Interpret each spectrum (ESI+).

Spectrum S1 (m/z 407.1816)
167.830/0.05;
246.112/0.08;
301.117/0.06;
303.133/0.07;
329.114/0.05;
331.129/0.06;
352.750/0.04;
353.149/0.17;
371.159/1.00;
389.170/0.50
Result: Ion C20H27N2O7+, likely [M+H]+ of C20H26N2O7; structure open. Estimated probability 0.77. Observed at 1509 s.
Peak formulas, by exact mass: 389.170 C20H25N2O6+ loss of H2O; 371.159 C20H23N2O5+ loss of 2 H2O; 353.149 C20H21N2O4+ loss of 3 H2O; 331.129 C17H19N2O5+ loss of C3H8O2; 329.114 C17H17N2O5+ loss of C3H10O2; 303.133 C16H19N2O4+ loss of C4H8O3; 301.117 C16H17N2O4+ loss of C4H10O3; 246.112 C14H16NO3+ loss of C6H11NO4

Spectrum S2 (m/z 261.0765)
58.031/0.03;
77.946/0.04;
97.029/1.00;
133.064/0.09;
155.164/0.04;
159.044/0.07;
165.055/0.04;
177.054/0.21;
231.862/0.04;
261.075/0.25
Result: Ion C14H13O5+, likely [M+H]+ of C14H12O5; structure open. Estimated probability 0.83. Observed at 1511 s.
Peak formulas, by exact mass: 261.075 precursor; 177.054 C10H9O3+ loss of C4H4O2; 165.055 C9H9O3+ loss of C5H4O2; 159.044 C10H7O2+ loss of C4H6O3; 133.064 C9H9O+ loss of C5H4O4; 97.029 C5H5O2+ loss of C9H8O3

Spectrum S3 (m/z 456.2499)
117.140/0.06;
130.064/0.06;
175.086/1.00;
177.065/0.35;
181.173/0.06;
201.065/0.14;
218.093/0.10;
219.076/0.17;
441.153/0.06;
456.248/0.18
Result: Best ion formula, uncertain: C25H34N3O5+. Estimated probability 0.80. Observed at 1514 s.
Peak formulas, by exact mass: 456.248 precursor; 219.076 C11H11N2O3+; 218.093 C11H12N3O2+; 201.065 C11H9N2O2+; 177.065 C9H9N2O2+; 175.086 C10H11N2O+; 130.064 C9H8N+

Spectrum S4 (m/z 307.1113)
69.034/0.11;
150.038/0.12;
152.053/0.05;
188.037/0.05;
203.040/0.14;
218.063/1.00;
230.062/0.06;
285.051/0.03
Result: Best ion formula, uncertain: C15H19N2O3S+. Estimated probability 0.68. Observed at 1523 s.
Peak formulas, by exact mass: 230.062 C13H12NOS+ loss of C2H7NO2; 218.063 C12H12NOS+ loss of C3H7NO2; 188.037 C7H10NO3S+ loss of C8H9N; 152.053 C8H10NS+ loss of C7H9NO3; 150.038 C8H8NS+ loss of C7H11NO3; 69.034 C4H5O+

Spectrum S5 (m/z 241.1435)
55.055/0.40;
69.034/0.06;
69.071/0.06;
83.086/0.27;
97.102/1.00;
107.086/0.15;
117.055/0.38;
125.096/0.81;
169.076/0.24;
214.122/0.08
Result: Best ion formula, uncertain: C13H21O4+. Estimated probability 0.84. Observed at 1558 s.
Peak formulas, by exact mass: 125.096 C8H13O+ loss of C5H8O3; 117.055 C5H9O3+ loss of C8H12O; 107.086 C8H11+ loss of C5H10O4; 97.102 C7H13+ loss of C6H8O4; 83.086 C6H11+ loss of C7H10O4; 69.071 C5H9+ loss of C8H12O4; 69.034 C4H5O+ loss of C9H16O3; 55.055 C4H7+ loss of C9H14O4

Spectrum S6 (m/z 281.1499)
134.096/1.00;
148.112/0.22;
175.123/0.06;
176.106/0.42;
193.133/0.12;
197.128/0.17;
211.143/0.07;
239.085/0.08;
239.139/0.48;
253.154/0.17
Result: Ion C14H21N2O4+, likely [M+H]+ of C14H20N2O4; structure open. Likely class: Carboxylic acids and derivatives. Estimated probability 0.71. Observed at 1586 s.
Peak formulas, by exact mass: 253.154 C13H21N2O3+ loss of CO; 239.139 C12H19N2O3+ loss of C2H2O; 211.143 C11H19N2O2+ loss of C3H2O2; 197.128 C10H17N2O2+ loss of C4H4O2; 193.133 C11H17N2O+ loss of C3H4O3; 176.106 C11H14NO+ loss of C3H7NO3; 175.123 C11H15N2+ loss of C3H6O4; 148.112 C10H14N+ loss of C4H7NO4; 134.096 C9H12N+ loss of C5H9NO4
Possible structures for C14H20N2O4 [M+H]+ (probability): CC(=O)NC(CCCCn1c(C)ccc1C=O)C(=O)O (in silico), p=14%; CC(=O)NC1C=CC(CCC(NC(C)=O)C(=O)O)C=C1, p=9%; CC(=O)NC(CCCCn1cccc1C(C)=O)C(=O)O (in silico), p=4%; other, p=73%

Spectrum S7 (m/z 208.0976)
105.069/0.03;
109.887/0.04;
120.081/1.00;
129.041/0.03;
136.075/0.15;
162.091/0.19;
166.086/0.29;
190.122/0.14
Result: Likely N-acetylphenylalanine, CC(=O)NC(Cc1ccccc1)C(=O)O or a close isomer (C11H13NO3, [M+H]+). Likely class: Carboxylic acids and derivatives. Estimated probability 0.74. Observed at 1587 s.
Peak formulas, by exact mass: 166.086 C9H12NO2+ loss of C2H2O; 162.091 C10H12NO+ loss of CH2O2; 136.075 C8H10NO+ loss of C3H4O2; 120.081 C8H10N+ loss of C3H4O3
Possible structures for C11H13NO3 [M+H]+ (probability): N-acetylphenylalanine, CC(=O)NC(Cc1ccccc1)C(=O)O, p=46%; other, p=54%

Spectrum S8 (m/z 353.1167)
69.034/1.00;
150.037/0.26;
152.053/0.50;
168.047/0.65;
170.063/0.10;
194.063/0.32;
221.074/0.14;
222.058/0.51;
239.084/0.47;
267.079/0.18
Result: Ion C16H21N2O5S+, likely [M+H]+ of C16H20N2O5S; structure open. Estimated probability 0.77. Observed at 1600 s.
Peak formulas, by exact mass: 267.079 C12H15N2O3S+ loss of C4H6O2; 239.084 C11H15N2O2S+ loss of C5H6O3; 222.058 C11H12NO2S+ loss of C5H9NO3; 221.074 C11H13N2OS+ loss of C5H8O4; 194.063 C10H12NOS+ loss of C6H9NO4; 170.063 C8H12NOS+ loss of C8H9NO4; 168.047 C8H10NOS+ loss of C8H11NO4; 152.053 C8H10NS+; 150.037 C8H8NS+; 69.034 C4H5O+

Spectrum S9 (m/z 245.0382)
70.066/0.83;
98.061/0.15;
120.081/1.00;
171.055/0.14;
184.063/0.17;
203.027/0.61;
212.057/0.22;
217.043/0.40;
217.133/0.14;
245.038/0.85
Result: Ion C12H9N2O2S+, likely [M+H]+ of C12H8N2O2S; structure open. Observed at 1605 s.

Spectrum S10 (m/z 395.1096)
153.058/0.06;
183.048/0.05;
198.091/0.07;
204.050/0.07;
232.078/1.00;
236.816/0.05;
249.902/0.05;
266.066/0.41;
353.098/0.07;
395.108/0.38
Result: Ion C18H23N2O4S2+, likely [M+H]+ of C18H22N2O4S2; structure open. Estimated probability 0.90. Observed at 1607 s.
Peak formulas, by exact mass: 395.108 precursor; 353.098 C16H21N2O3S2+ loss of C2H2O; 266.066 C13H16NOS2+ loss of C5H7NO3; 232.078 C13H14NOS+ loss of C5H9NO3S; 204.050 C8H14NOS2+ loss of C10H9NO3; 198.091 C13H12NO+ loss of C5H11NO3S2; 183.048 C9H11O2S+; 153.058 C5H13O3S+

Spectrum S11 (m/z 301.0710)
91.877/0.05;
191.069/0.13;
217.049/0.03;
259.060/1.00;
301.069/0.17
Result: The ion is C16H13O6+. This scan alone may not settle the call. Estimated probability 0.93. Observed at 1609 s.
Peak formulas, by exact mass: 301.069 precursor; 259.060 C14H11O5+ loss of C2H2O

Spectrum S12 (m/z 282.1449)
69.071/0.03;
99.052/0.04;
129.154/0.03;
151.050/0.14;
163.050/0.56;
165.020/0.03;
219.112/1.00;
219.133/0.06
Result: Ion C13H20N3O4+, likely [M+H]+ of C13H19N3O4; structure open. Likely class: Carboxylic acids and derivatives. Estimated probability 0.77. Observed at 1611 s.
Peak formulas, by exact mass: 219.112 C12H15N2O2+ loss of CH5NO2; 163.050 C8H7N2O2+ loss of C5H13NO2; 151.050 C7H7N2O2+ loss of C6H13NO2

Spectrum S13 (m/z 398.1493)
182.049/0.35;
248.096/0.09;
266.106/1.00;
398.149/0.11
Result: Likely 2-Methylthioribosyl-trans-zeatin, CSc1nc(NCC=C(C)CO)c2ncn(C3OC(CO)C(O)C3O)c2n1 (C16H23N5O5S, [M+H]+). Estimated probability 0.71. Observed at 1632 s.
Peak formulas, by exact mass: 398.149 precursor; 266.106 C11H16N5OS+ (piece *n1cnc2c(NCC=C(C)CO)nc(SC)nc21)
Possible structures for C16H23N5O5S [M+H]+ (probability): 2-Methylthioribosyl-trans-zeatin, CSc1nc(NCC=C(C)CO)c2ncn(C3OC(CO)C(O)C3O)c2n1, p=71%; other, p=29%

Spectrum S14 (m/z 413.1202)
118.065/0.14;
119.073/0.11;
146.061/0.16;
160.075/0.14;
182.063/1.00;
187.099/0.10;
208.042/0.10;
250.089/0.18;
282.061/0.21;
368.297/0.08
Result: Best ion formula, uncertain: C18H25N2O5S2+. Estimated probability 0.65. Observed at 1638 s.
Peak formulas, by exact mass: 282.061 C13H16NO2S2+ loss of C5H9NO3; 250.089 C13H16NO2S+ loss of C5H9NO3S; 208.042 C10H10NO2S+; 182.063 C9H12NOS+; 160.075 C10H10NO+; 146.061 C9H8NO+; 118.065 C8H8N+

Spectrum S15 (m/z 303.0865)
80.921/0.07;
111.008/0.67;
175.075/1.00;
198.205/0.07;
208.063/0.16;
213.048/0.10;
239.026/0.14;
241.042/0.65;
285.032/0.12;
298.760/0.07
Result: Ion C16H15O6+, likely [M+H]+ of C16H14O6; structure open. Estimated probability 0.88. Observed at 1645 s.
Peak formulas, by exact mass: 175.075 C11H11O2+ loss of C5H4O4; 111.008 C5H3O3+ loss of C11H12O3
Possible structures for C16H14O6 [M+H]+ (probability): CC1(O)CC(=O)c2c(O)cccc2C1c1cc(O)cc(=O)o1, p=25%; CC1(O)CC(=O)c2c(Cc3cc(O)cc(=O)o3)cccc2O1, p=10%; Mutactin, Cc1cc(O)c2c(c1-c1cc(=O)cc(O)o1)CC(O)CC2=O, p=10%; Cc1c(-c2cc(O)cc(=O)o2)c(O)cc2c1C(O)(O)CC=C2, p=8%; other, p=47%

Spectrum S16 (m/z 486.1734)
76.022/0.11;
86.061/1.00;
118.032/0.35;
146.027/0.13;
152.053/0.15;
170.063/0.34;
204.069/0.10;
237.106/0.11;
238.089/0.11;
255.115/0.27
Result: Best ion formula, uncertain: C21H32N3O6S2+. Estimated probability 0.65. Observed at 1650 s.
Peak formulas, by exact mass: 238.089 C12H16NO2S+; 204.069 C8H14NO3S+; 170.063 C8H12NOS+; 152.053 C8H10NS+; 146.027 C5H8NO2S+; 118.032 C4H8NOS+; 86.061 C4H8NO+; 76.022 C2H6NS+

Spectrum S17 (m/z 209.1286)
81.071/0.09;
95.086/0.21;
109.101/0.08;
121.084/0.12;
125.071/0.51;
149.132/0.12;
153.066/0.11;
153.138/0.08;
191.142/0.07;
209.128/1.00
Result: The ion is C11H17N2O2+. This scan alone may not settle the call. Estimated probability 0.95. Observed at 1662 s.
Peak formulas, by exact mass: 209.128 precursor; 153.138 C9H17N2+ loss of C2O2; 153.066 C7H9N2O2+ loss of C4H8; 125.071 C6H9N2O+ loss of C5H8O; 109.101 C8H13+ loss of C3H4N2O2; 95.086 C7H11+ loss of C4H6N2O2; 81.071 C6H9+ loss of C5H8N2O2

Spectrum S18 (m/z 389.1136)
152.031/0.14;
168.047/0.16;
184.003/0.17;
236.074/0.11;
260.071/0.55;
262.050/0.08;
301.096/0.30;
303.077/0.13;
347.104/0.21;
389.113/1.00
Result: Best ion formula, uncertain: C17H22N2NaO5S+. Estimated probability 0.53. Observed at 1664 s.
Peak formulas, by exact mass: 389.113 precursor; 347.104 C15H20N2NaO4S+ loss of C2H2O; 262.050 C11H13NNaO3S+ loss of C6H9NO2; 260.071 C12H15NNaO2S+ loss of C5H7NO3; 236.074 C12H14NO2S+ loss of C5H8NNaO3; 168.047 C8H10NOS+; 152.031 C5H7NNaO3+

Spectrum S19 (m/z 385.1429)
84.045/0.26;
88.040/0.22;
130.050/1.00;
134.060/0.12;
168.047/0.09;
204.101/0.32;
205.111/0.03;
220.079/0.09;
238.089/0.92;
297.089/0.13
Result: Ion C17H25N2O6S+, likely [M+H]+ of C17H24N2O6S; structure open. Estimated probability 0.84. Observed at 1705 s.
Peak formulas, by exact mass: 297.089 C13H17N2O4S+ loss of C4H8O2; 238.089 C12H16NO2S+ loss of C5H9NO4; 220.079 C12H14NOS+ loss of C5H11NO5; 204.101 C12H14NO2+ loss of C5H11NO4S; 168.047 C8H10NOS+; 134.060 C8H8NO+; 130.050 C5H8NO3+; 88.040 C3H6NO2+; 84.045 C4H6NO+

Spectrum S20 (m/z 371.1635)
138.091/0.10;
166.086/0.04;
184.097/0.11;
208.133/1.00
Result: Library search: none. Formula candidates: C17H27N2O5S+ (84% of fragment height). Observed at 1707 s.

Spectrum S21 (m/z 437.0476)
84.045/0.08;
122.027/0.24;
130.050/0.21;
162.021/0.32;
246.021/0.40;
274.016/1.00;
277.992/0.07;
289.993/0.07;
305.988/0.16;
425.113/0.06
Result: Ion C18H17N2O7S2+, likely [M+H]+ of C18H16N2O7S2; structure open. Likely class: Carboxylic acids and derivatives. Estimated probability 0.87. Observed at 1707 s.
Peak formulas, by exact mass: 289.993 C13H8NO3S2+ loss of C5H9NO4; 274.016 C13H8NO4S+ loss of C5H9NO3S; 246.021 C12H8NO3S+ loss of C6H9NO4S; 162.021 C5H8NO3S+; 130.050 C5H8NO3+; 122.027 C3H8NO2S+; 84.045 C4H6NO+

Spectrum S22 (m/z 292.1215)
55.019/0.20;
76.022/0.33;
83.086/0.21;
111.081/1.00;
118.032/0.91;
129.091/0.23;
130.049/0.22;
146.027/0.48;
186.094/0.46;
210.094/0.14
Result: Ion C12H22NO5S+, likely [M+H]+ of C12H21NO5S; structure open. Likely class: Carboxylic acids and derivatives. Estimated probability 0.82. Observed at 1709 s.
Peak formulas, by exact mass: 210.094 C11H16NOS+ loss of CH6O4; 186.094 C9H16NOS+ loss of C3H6O4; 146.027 C5H8NO2S+ loss of C7H14O3; 130.049 C5H8NO3+ loss of C7H14O2S; 129.091 C7H13O2+ loss of C5H9NO3S; 118.032 C4H8NOS+ loss of C8H14O4; 111.081 C7H11O+ loss of C5H11NO4S; 83.086 C6H11+; 76.022 C2H6NS+; 55.019 C3H3O+

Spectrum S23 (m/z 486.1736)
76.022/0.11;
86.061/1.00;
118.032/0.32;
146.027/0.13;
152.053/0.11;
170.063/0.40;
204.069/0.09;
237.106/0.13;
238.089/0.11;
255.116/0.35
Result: Best ion formula, uncertain: C21H32N3O6S2+. Estimated probability 0.65. Observed at 1715 s.
Peak formulas, by exact mass: 238.089 C12H16NO2S+; 204.069 C8H14NO3S+; 170.063 C8H12NOS+; 152.053 C8H10NS+; 146.027 C5H8NO2S+; 118.032 C4H8NOS+; 86.061 C4H8NO+; 76.022 C2H6NS+

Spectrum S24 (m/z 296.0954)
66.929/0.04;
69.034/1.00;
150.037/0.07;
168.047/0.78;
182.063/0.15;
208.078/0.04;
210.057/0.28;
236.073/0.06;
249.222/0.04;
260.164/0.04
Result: Best ion formula, uncertain: C14H18NO4S+. Estimated probability 0.68. Observed at 1721 s.
Peak formulas, by exact mass: 236.073 C12H14NO2S+ loss of C2H4O2; 210.057 C10H12NO2S+ loss of C4H6O2; 208.078 C11H14NOS+ loss of C3H4O3; 182.063 C9H12NOS+ loss of C5H6O3; 168.047 C8H10NOS+ loss of C6H8O3; 150.037 C8H8NS+ loss of C6H10O4; 69.034 C4H5O+

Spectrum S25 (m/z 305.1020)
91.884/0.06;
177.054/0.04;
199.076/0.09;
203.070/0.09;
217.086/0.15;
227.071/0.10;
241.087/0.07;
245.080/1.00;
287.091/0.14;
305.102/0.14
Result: Ion C16H17O6+, likely [M+H]+ of C16H16O6; structure open. This scan alone may not settle the call. Estimated probability 0.80. Observed at 1729 s.
Peak formulas, by exact mass: 305.102 precursor; 287.091 C16H15O5+ loss of H2O; 245.080 C14H13O4+ loss of C2H4O2; 241.087 C15H13O3+ loss of CH2O2 + H2O; 227.071 C14H11O3+ loss of C2H6O3; 217.086 C13H13O3+ loss of C3H4O3; 203.070 C12H11O3+ loss of C4H6O3; 199.076 C13H11O2+ loss of C3H6O4
Possible structures for C16H16O6 [M+H]+ (probability): CC1(O)OC(CC(=O)O)CC2=Cc3cccc(O)c3C(=O)C21, p=15%; other, p=85%

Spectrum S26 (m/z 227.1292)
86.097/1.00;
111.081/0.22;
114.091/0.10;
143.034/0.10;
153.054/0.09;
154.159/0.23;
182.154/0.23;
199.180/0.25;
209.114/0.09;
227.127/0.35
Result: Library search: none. Formula candidates: C13H15N4+ (44% of fragment height). Small ions: 86.097 C5H12N+. Commonly read as 86.097 (leucine or isoleucine immonium), though other structures fit. Observed at 1733 s.

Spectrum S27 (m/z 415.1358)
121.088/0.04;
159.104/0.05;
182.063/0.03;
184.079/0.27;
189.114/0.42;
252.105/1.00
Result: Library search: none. Formula candidates: C21H24ClN4OS+ (85% of fragment height). Observed at 1733 s.

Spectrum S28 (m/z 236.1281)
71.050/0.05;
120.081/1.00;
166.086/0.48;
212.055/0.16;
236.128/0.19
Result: Tentatively Phe-C4:0, CCCC(=O)NC(Cc1ccccc1)C(=O)O (C13H17NO3, [M+H]+). Likely class: Carboxylic acids and derivatives. Estimated probability 0.53. Observed at 1737 s.
Peak formulas, by exact mass: 236.128 precursor; 166.086 C9H12NO2+ loss of C4H6O; 120.081 C8H10N+ loss of C5H8O3; 71.050 C4H7O+ loss of C9H11NO2
Possible structures for C13H17NO3 [M+H]+ (probability): Phe-C4:0, CCCC(=O)NC(Cc1ccccc1)C(=O)O, p=53%; 2-(2-methylpropanoylamino)-3-phenylpropanoic acid, CC(C)C(=O)NC(Cc1ccccc1)C(=O)O, p=18%; other, p=29%

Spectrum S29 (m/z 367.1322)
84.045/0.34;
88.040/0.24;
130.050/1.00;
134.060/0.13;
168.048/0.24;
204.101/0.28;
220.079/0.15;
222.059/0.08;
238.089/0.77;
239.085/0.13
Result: Best ion formula, uncertain: C17H23N2O5S+. Estimated probability 0.69. Observed at 1739 s.
Peak formulas, by exact mass: 239.085 C11H15N2O2S+ loss of C6H8O3; 238.089 C12H16NO2S+ loss of C5H7NO3; 222.059 C11H12NO2S+ loss of C6H11NO3; 220.079 C12H14NOS+ loss of C5H9NO4; 204.101 C12H14NO2+ loss of C5H9NO3S; 168.048 C8H10NOS+ loss of C9H13NO4; 134.060 C8H8NO+; 130.050 C5H8NO3+; 88.040 C3H6NO2+; 84.045 C4H6NO+

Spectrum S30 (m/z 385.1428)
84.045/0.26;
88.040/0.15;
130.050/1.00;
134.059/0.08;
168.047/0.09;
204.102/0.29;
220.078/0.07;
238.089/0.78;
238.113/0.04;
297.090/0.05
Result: Ion C17H25N2O6S+, likely [M+H]+ of C17H24N2O6S; structure open. Likely class: Carboxylic acids and derivatives. Estimated probability 0.84. Observed at 1741 s.
Peak formulas, by exact mass: 297.090 C13H17N2O4S+ loss of C4H8O2; 238.089 C12H16NO2S+ loss of C5H9NO4; 220.078 C12H14NOS+ loss of C5H11NO5; 204.102 C12H14NO2+ loss of C5H11NO4S; 168.047 C8H10NOS+; 134.059 C8H8NO+; 130.050 C5H8NO3+; 88.040 C3H6NO2+; 84.045 C4H6NO+

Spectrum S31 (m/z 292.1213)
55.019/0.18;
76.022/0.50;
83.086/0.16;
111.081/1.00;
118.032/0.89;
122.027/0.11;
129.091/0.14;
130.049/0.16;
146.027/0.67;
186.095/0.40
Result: Ion C12H22NO5S+, likely [M+H]+ of C12H21NO5S; structure open. Likely class: Carboxylic acids and derivatives. Estimated probability 0.83. Observed at 1744 s.
Peak formulas, by exact mass: 186.095 C9H16NOS+ loss of C3H6O4; 146.027 C5H8NO2S+ loss of C7H14O3; 130.049 C5H8NO3+ loss of C7H14O2S; 129.091 C7H13O2+ loss of C5H9NO3S; 122.027 C3H8NO2S+ loss of C9H14O3; 118.032 C4H8NOS+ loss of C8H14O4; 111.081 C7H11O+ loss of C5H11NO4S; 83.086 C6H11+; 76.022 C2H6NS+; 55.019 C3H3O+

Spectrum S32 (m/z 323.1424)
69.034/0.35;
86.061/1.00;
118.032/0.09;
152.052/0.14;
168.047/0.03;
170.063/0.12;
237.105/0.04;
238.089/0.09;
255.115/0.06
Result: Ion C16H23N2O3S+, likely [M+H]+ of C16H22N2O3S; structure open. Estimated probability 0.85. Observed at 1745 s.
Peak formulas, by exact mass: 255.115 C12H19N2O2S+ loss of C4H4O; 238.089 C12H16NO2S+ loss of C4H7NO; 170.063 C8H12NOS+ loss of C8H11NO2; 152.052 C8H10NS+ loss of C8H13NO3; 118.032 C4H8NOS+; 86.061 C4H8NO+; 69.034 C4H5O+

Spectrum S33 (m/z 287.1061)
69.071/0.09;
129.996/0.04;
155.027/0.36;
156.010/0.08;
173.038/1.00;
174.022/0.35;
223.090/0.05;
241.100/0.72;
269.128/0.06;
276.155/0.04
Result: Best ion formula, uncertain: C12H19N2O4S+. Likely class: Carboxylic acids and derivatives. Estimated probability 0.68. Observed at 1751 s.
Peak formulas, by exact mass: 241.100 C11H17N2O2S+ loss of CH2O2; 223.090 C11H15N2OS+ loss of CH2O2 + H2O; 174.022 C6H8NO3S+ loss of C6H11NO; 173.038 C6H9N2O2S+ loss of C6H10O2; 156.010 C6H6NO2S+ loss of C6H13NO2; 155.027 C6H7N2OS+ loss of C6H12O3; 69.071 C5H9+
Possible structures for C12H18N2O4S [M+H]+ (probability): CCC(C)C(NC(=O)c1csc(COC)n1)C(=O)O, p=17%; other, p=83%

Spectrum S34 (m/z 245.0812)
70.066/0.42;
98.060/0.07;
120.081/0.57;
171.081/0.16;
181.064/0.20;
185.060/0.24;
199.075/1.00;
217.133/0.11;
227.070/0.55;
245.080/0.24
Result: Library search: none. No formula scored well. Losses from the precursor: H2O to 227.070, CH2O2 to 199.075, C2H4O2 to 185.060, CH2O2 + H2O to 181.064. Small ions: 70.066 C4H8N+. Commonly read as 70.066 (proline immonium), though other structures fit. Observed at 1751 s.

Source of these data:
Species: Streptomyces coelicolor
Instrument: Diones UltiMate 3000
Preparation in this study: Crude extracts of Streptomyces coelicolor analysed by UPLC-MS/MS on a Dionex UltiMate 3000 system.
Study: Streptomyces data August 2019
